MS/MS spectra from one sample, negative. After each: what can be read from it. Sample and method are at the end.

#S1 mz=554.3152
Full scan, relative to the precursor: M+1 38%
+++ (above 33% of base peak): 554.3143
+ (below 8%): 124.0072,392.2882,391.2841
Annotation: Likely formula C29H49NO7S ([M-H]-, ion C29H48NO7S-). A better scan would help confirm this. Estimated probability 0.77. Retention 265 s. Collision energy 30.
Assigned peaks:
554.3143 = precursor
391.2841 = C24H39O4-
124.0072 = C2H6NO3S-

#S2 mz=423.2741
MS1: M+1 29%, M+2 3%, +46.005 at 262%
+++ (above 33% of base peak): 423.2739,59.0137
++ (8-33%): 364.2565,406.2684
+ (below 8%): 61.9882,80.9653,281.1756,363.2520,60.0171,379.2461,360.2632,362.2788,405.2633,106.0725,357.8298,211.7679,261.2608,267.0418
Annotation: Ion formula C24H39O6-; adduct and structure open. A better scan would help confirm this. Retention 264 s. Collision energy 30.

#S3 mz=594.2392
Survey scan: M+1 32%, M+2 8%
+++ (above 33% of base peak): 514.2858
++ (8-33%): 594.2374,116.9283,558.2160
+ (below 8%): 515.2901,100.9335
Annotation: Tentative composition C26H44NO10S2-. A better scan would help confirm this. Retention 264 s. Collision energy 30.

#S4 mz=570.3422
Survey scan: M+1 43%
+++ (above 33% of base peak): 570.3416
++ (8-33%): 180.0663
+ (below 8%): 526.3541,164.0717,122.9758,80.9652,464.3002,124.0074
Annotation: Likely Tyr-CA, CC(CCC(=O)NC(Cc1ccc(O)cc1)C(=O)O)C1CCC2C3C(O)CC4CC(O)CCC4(C)C3CC(O)C12C or a close isomer (C33H49NO7, [M-H]-). Class: Steroids and steroid derivatives. Estimated probability 0.85. Retention 264 s. Collision energy 30.
Chance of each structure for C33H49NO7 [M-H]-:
Tyr-CA, CC(CCC(=O)NC(Cc1ccc(O)cc1)C(=O)O)C1CCC2C3C(O)CC4CC(O)CCC4(C)C3CC(O)C12C, p=0.10
Tyr-aMCA, CC(CCC(=O)NC(Cc1ccc(O)cc1)C(=O)O)C1CCC2C3C(O)C(O)C4CC(O)CCC4(C)C3CCC12C (in silico), p=0.05
CC(CCC(=O)NC(Cc1ccc(O)cc1)C(=O)O)C1C(O)CC2C3C(O)CC4CC(O)CCC4(C)C3CCC21C (in silico), p=0.03
none of these, p=0.82
Assigned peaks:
570.3416 = precursor
526.3541 = C32H48NO5-
464.3002 = C26H42NO6-
180.0663 = C9H10NO3-
164.0717 = C9H10NO2-

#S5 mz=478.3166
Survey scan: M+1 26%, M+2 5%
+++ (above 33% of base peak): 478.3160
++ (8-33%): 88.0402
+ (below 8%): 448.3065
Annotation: Likely formula C27H45NO6 ([M-H]-, ion C27H44NO6-). Class: Steroids and steroid derivatives. Estimated probability 0.80. Retention 264 s. Collision energy 30.
Chance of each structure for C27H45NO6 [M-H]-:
Cholylsarcosine, CC(CCC(=O)N(C)CC(=O)O)C1CCC2C3C(O)CC4CC(O)CCC4(C)C3CC(O)C12C, p=0.08
Ala-CA, CC(NC(=O)CCC(C)C1CCC2C3C(O)CC4CC(O)CCC4(C)C3CC(O)C12C)C(=O)O, p=0.06
CNCC(=O)OC1CCC2(C)C(C1)CC(O)C1C2CC(O)C2(C)C(C(C)CCC(=O)O)CCC12, p=0.05
none of these, p=0.81
Assigned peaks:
478.3160 = precursor
448.3065 = C26H42NO5-
88.0402 = C3H6NO2-

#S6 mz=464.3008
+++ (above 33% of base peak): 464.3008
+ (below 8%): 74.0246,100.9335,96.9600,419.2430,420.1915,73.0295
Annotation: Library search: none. No confident formula. Precursor loses C2H7N to 419.2430. Retention 264 s. Collision energy 30.

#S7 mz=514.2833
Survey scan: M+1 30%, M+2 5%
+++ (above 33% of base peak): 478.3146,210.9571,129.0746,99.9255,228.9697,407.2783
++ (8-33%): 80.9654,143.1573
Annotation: Tentative composition C26H44NO7S-. A better scan would help confirm this. Much of the strong signal is not assigned to this ion. Retention 264 s. Collision energy 30.

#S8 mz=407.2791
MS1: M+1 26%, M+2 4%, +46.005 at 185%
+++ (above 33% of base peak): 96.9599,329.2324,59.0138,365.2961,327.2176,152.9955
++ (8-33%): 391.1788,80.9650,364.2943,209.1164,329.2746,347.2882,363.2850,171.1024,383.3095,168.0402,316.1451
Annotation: Ion formula C24H39O5-; adduct and structure open. A better scan would help confirm this. Much of the strong signal is not assigned to this ion. Retention 266 s. Collision energy 30.

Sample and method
Organism: Mus musculus
Acquired on: Thermo Orbitrap Exploris 120
Preparation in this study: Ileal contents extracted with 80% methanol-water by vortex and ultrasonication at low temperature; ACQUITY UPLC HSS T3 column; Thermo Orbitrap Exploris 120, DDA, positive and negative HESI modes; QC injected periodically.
Dose: 0 mg/kg
Extract: 80% methanol-water
Time: 8 weeks
Material: ileal contents
Treatment: saline control (gavage)
Strain: C57BL/6J
Data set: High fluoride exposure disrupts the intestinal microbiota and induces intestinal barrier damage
